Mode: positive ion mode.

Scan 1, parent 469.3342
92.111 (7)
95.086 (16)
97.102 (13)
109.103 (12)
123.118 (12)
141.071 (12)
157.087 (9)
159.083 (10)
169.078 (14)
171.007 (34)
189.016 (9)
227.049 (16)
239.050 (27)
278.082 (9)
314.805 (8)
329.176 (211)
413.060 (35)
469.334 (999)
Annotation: Fragments with one fitting formula: 141.071 C11H9+, 123.118 C9H15+, 109.103 C8H13+, 97.102 C7H13+, 95.086 C7H11+. Observed at 4312 s.

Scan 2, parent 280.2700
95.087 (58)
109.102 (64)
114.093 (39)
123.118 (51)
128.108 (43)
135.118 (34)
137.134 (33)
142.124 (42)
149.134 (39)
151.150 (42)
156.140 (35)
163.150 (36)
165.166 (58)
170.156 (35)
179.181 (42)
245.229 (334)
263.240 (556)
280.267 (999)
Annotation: No confident match or formula. Observed at 4594 s.

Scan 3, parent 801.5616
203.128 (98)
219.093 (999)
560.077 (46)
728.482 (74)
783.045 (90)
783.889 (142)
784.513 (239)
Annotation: [M+NH4]+ of C48H69N3O6; a weak lead is Irganox 3114, CC(C)(C)c1cc(Cn2c(=O)n(Cc3cc(C(C)(C)C)c(O)c(C(C)(C)C)c3)c(=O)n(Cc3cc(C(C)(C)C)c(O)c(C(C)(C)C)c3)c2=O)cc(C(C)(C)C)c1O or something close to it. This scan alone may not settle the call. Observed at 4540 s.
Assigned peaks: 219.093 = C15H11N2+
Chance of each structure for C48H69N3O6 [M+NH4]+: 0.28 Irganox 3114, CC(C)(C)c1cc(Cn2c(=O)n(Cc3cc(C(C)(C)C)c(O)c(C(C)(C)C)c3)c(=O)n(Cc3cc(C(C)(C)C)c(O)c(C(C)(C)C)c3)c2=O)cc(C(C)(C)C)c1O; 0.72 not listed

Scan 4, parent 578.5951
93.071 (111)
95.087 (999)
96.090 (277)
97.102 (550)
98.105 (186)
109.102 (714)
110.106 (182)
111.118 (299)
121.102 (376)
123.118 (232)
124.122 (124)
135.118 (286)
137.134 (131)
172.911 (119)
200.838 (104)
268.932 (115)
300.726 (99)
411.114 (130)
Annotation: Fragments with one fitting formula: 137.134 C10H17+, 135.118 C10H15+, 123.118 C9H15+, 121.102 C9H13+, 111.118 C8H15+, 109.102 C8H13+, 97.102 C7H13+, 95.087 C7H11+, 93.071 C7H9+. Observed at 4439 s.

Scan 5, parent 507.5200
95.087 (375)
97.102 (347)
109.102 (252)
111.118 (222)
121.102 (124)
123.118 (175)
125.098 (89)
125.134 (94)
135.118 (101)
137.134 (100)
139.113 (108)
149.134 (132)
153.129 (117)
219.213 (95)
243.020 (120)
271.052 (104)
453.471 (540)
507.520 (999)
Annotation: Ion formula probably C34H67O2+. Observed at 4457 s.
Assigned peaks: 95.087 = C7H11+; 97.102 = C7H13+; 109.102 = C8H13+; 111.118 = C8H15+; 121.102 = C9H13+; 123.118 = C9H15+; 125.098 = C8H13O+; 125.134 = C9H17+; 135.118 = C10H15+; 137.134 = C10H17+; 139.113 = C9H15O+; 149.134 = C11H17+; 153.129 = C10H17O+; 219.213 = C16H27+; 453.471 = C30H61O2+ (C4H6 lost); 507.520 = C34H67O2+ precursor

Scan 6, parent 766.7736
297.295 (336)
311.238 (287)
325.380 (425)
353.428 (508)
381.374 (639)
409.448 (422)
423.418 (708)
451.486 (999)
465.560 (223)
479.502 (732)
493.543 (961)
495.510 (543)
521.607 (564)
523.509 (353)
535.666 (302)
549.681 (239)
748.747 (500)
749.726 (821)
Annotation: Ion formula probably C49H100NO4+. This scan alone may not settle the call. Observed at 4551 s.

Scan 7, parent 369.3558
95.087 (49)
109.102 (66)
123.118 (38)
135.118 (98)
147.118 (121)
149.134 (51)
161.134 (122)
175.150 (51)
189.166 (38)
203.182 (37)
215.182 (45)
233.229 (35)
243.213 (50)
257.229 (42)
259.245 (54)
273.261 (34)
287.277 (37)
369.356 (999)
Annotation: Tentatively Cholesterol, CC(C)CCCC(C)C1CCC2C3CC=C4CC(O)CCC4(C)C3CCC12C (C27H46O, [M+H-H2O]+). Likely class: Steroids and steroid derivatives. Observed at 4424 s.
Assigned peaks: 95.087 = C7H11+; 109.102 = C8H13+; 123.118 = C9H15+; 135.118 = C10H15+; 147.118 = C11H15+; 149.134 = C11H17+; 161.134 = C12H17+; 175.150 = C13H19+; 189.166 = C14H21+; 203.182 = C15H23+; 215.182 = C16H23+; 233.229 = C17H29+; 243.213 = C18H27+; 257.229 = C19H29+; 259.245 = C19H31+; 273.261 = C20H33+ (C7H12 lost); 287.277 = C21H35+ (C6H10 lost); 369.356 = C27H45+ precursor
Chance of each structure for C27H46O [M+H-H2O]+: 0.50 Cholesterol, CC(C)CCCC(C)C1CCC2C3CC=C4CC(O)CCC4(C)C3CCC12C; 0.50 not listed

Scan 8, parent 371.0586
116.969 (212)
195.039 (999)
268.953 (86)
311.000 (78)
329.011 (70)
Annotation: Reads as metal adduct ion. Observed at 4363 s.

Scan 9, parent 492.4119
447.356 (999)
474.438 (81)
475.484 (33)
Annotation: Precursor loses C2H7N to 447.356. Tentative formulas, best first: C27H58NO4S+ (score 0.17, explains 52%). Observed at 4335 s.

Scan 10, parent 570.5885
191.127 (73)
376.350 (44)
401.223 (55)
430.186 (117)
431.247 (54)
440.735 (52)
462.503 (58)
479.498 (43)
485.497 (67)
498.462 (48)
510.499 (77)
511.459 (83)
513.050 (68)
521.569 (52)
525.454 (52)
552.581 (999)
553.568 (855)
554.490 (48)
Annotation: Ion formula probably C36H76NO3+. Observed at 4321 s.
Assigned peaks: 485.497 = C31H65O3+ (C5H11N lost); 552.581 = C36H74NO2+ (H2O lost)

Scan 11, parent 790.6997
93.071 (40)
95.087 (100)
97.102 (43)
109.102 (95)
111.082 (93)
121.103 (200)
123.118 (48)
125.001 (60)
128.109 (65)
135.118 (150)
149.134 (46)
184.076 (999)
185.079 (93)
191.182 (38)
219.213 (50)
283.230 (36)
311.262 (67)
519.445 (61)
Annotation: Fragments with one fitting formula: 135.118 C10H15+, 128.109 C7H14NO+, 121.103 C9H13+, 111.082 C7H11O+, 109.102 C8H13+, 95.087 C7H11+. Observed at 4351 s.

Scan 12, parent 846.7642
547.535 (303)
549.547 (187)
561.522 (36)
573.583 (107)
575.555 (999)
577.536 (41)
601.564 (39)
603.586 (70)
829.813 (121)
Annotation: The ion is C53H100NO6+. This scan alone may not settle the call. Much of the strong signal is not assigned to this ion. Observed at 4427 s.

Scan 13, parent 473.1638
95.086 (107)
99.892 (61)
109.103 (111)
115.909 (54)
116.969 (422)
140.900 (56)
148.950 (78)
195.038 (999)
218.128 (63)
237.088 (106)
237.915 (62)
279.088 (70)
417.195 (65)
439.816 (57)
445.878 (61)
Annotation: Fragments with one fitting formula: 109.103 C8H13+, 95.086 C7H11+. Observed at 4580 s.

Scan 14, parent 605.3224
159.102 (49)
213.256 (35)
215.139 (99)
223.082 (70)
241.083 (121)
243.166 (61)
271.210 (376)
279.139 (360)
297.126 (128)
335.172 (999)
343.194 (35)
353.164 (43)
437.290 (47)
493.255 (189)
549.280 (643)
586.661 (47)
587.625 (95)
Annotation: The ion is C33H51O6P2+. This scan alone may not settle the call. Observed at 4439 s.

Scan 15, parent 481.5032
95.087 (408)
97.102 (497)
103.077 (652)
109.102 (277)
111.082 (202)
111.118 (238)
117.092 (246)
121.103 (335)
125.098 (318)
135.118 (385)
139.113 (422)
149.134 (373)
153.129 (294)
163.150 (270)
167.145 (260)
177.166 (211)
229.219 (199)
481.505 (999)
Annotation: [M+H]+ of C32H64O2; a weak lead is Methyl hentriacontanoate, CCCCCCCCCCCCCCCCCCCCCCCCCCCCCCC(=O)OC or something close to it. Likely class: Fatty Acyls. Observed at 4323 s.
Assigned peaks: 95.087 = C7H11+; 97.102 = C7H13+; 103.077 = C5H11O2+; 109.102 = C8H13+; 111.082 = C7H11O+; 111.118 = C8H15+; 117.092 = C6H13O2+; 121.103 = C9H13+; 125.098 = C8H13O+; 135.118 = C10H15+; 139.113 = C9H15O+; 149.134 = C11H17+; 153.129 = C10H17O+; 163.150 = C12H19+; 167.145 = C11H19O+; 177.166 = C13H21+; 229.219 = C14H29O2+; 481.505 = C32H65O2+ precursor
Chance of each structure for C32H64O2 [M+H]+: 0.21 Methyl hentriacontanoate, CCCCCCCCCCCCCCCCCCCCCCCCCCCCCCC(=O)OC; 0.05 ethyl triacontanoate, CCCCCCCCCCCCCCCCCCCCCCCCCCCCCC(=O)OCC; 0.04 hexyl hexacosanoate, CCCCCCCCCCCCCCCCCCCCCCCCCC(=O)OCCCCCC; 0.70 not listed

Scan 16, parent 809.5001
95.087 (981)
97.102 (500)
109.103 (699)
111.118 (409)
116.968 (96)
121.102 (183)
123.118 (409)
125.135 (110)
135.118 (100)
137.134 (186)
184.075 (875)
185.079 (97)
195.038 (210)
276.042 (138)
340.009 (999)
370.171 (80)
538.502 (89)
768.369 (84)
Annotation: Fragments with one fitting formula: 137.134 C10H17+, 135.118 C10H15+, 123.118 C9H15+, 121.102 C9H13+, 111.118 C8H15+, 109.103 C8H13+, 97.102 C7H13+, 95.087 C7H11+. Observed at 4303 s.

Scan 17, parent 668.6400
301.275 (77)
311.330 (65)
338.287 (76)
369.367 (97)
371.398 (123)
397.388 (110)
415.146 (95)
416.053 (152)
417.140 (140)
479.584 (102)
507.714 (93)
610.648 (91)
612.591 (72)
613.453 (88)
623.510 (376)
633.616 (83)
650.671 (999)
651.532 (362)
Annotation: Ion formula probably C45H82NO2+. Observed at 4549 s.

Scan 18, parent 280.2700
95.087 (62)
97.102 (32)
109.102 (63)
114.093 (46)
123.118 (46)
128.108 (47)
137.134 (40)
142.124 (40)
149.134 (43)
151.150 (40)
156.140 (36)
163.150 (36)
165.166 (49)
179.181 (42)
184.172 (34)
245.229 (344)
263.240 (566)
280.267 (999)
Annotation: No annotation. Observed at 4468 s.

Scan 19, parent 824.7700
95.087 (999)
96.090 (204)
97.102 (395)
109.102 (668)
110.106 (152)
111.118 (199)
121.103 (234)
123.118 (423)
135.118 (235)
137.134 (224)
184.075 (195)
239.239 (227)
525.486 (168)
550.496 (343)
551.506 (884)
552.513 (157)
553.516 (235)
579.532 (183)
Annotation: Fragments with one fitting formula: 137.134 C10H17+, 135.118 C10H15+, 123.118 C9H15+, 121.103 C9H13+, 111.118 C8H15+, 109.102 C8H13+, 97.102 C7H13+, 95.087 C7H11+. Observed at 4447 s.

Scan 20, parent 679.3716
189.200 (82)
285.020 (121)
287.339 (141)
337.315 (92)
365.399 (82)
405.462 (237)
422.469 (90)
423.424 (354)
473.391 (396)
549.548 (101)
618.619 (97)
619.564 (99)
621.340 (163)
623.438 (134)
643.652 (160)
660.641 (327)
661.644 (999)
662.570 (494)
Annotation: Ion formula probably C34H56NaO12+. Observed at 4344 s.

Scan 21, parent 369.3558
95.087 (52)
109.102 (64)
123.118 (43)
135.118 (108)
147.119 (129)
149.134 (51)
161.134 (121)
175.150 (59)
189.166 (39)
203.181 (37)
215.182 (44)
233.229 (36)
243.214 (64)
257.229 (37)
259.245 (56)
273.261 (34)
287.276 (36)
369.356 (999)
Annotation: Tentatively Cholesterol, CC(C)CCCC(C)C1CCC2C3CC=C4CC(O)CCC4(C)C3CCC12C (C27H46O, [M+H-H2O]+). Likely class: Steroids and steroid derivatives. Observed at 4492 s.
Assigned peaks: 95.087 = C7H11+; 109.102 = C8H13+; 123.118 = C9H15+; 135.118 = C10H15+; 147.119 = C11H15+; 149.134 = C11H17+; 161.134 = C12H17+; 175.150 = C13H19+; 189.166 = C14H21+; 203.181 = C15H23+; 215.182 = C16H23+; 233.229 = C17H29+; 243.214 = C18H27+; 257.229 = C19H29+; 259.245 = C19H31+; 273.261 = C20H33+ (C7H12 lost); 287.276 = C21H35+ (C6H10 lost); 369.356 = C27H45+ precursor
Chance of each structure for C27H46O [M+H-H2O]+: 0.50 Cholesterol, CC(C)CCCC(C)C1CCC2C3CC=C4CC(O)CCC4(C)C3CCC12C; 0.50 not listed

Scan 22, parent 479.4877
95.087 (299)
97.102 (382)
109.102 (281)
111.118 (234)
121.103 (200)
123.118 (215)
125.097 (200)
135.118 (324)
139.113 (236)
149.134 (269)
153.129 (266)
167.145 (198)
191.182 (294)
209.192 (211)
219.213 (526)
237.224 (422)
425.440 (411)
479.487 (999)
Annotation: [M+H]+ of C32H62O2; a weak lead is [(Z)-tetradec-5-enyl] octadecanoate, CCCCCCCCC=CCCCCOC(=O)CCCCCCCCCCCCCCCCC or something close to it. Observed at 4318 s.
Assigned peaks: 95.087 = C7H11+; 97.102 = C7H13+; 109.102 = C8H13+; 111.118 = C8H15+; 121.103 = C9H13+; 123.118 = C9H15+; 125.097 = C8H13O+; 135.118 = C10H15+; 139.113 = C9H15O+; 149.134 = C11H17+; 153.129 = C10H17O+; 167.145 = C11H19O+; 191.182 = C14H23+; 209.192 = C14H25O+; 219.213 = C16H27+; 237.224 = C16H29O+; 425.440 = C28H57O2+ (C4H6 lost); 479.487 = C32H63O2+ precursor

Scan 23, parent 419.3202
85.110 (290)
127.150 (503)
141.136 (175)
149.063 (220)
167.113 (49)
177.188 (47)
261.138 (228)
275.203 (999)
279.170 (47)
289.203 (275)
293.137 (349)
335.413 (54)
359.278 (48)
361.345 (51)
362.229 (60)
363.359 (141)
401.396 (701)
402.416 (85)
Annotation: Ion formula probably C26H43O4+. Much of the strong signal is not assigned to this ion. Observed at 4449 s.

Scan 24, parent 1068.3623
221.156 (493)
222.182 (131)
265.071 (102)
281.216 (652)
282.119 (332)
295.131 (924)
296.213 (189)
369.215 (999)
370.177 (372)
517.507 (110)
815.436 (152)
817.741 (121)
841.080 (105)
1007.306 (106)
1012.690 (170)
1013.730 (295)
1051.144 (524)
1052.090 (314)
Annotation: Reads as siloxane background ion. This scan alone may not settle the call. Observed at 4358 s.

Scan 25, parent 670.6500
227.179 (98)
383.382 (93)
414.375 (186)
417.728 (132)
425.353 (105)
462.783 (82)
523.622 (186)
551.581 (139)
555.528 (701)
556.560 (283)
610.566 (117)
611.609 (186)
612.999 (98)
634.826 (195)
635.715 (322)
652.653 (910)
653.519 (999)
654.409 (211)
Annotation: Reads as inorganic or metal-containing ion. Observed at 4591 s.

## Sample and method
Species: Mus musculus
Acquired on: LTQ Orbitrap Velos
Study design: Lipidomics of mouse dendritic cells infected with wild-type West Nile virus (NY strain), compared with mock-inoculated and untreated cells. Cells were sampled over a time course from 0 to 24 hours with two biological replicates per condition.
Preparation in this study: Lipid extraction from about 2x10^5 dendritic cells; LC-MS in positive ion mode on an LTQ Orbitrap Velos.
Material: dendritic cells
Time: 24 h
Treatment: mock inoculum
Method: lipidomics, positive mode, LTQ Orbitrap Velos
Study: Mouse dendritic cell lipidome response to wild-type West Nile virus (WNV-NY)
Tags: omics, proteomics, West Nile virus
